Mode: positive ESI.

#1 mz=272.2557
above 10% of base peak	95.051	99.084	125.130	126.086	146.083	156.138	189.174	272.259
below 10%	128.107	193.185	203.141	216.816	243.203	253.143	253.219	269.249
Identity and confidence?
Tentative composition C16H34NO2+. tR 391 s.

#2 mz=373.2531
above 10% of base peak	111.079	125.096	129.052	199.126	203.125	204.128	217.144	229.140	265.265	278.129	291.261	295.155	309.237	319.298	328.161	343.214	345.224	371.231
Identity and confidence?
Losses from the precursor: C2H4 to 345.224. tR 396 s.

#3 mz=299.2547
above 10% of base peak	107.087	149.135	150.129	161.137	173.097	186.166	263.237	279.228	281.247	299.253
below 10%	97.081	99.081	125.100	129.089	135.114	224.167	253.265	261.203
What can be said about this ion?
Losses from the precursor: H2O to 281.247, 2 H2O to 263.237. Ranked ion formulas (unconfirmed): C18H35O3+ (score 0.49, explains 25%). tR 393 s.

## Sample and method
Organism or sample type: Mus musculus
MS platform: maXis
Preparation in this study: Mouse samples and SA113 culture extracts (EtOAc/CHCl3 or MeOH) analysed by LC-MS on a maXis qTOF instrument.
Study design: Mice with atopic dermatitis model samples grouped G1 to G4 were analysed by LC-MS, alongside cultures of Staphylococcus aureus SA113 extracted with different solvents. Blanks and a standard mix were run for quality control.
Group: G1
Study: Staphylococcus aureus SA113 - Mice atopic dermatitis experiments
Tags: atopic dermatitis, Staphylococcus aureus
Repository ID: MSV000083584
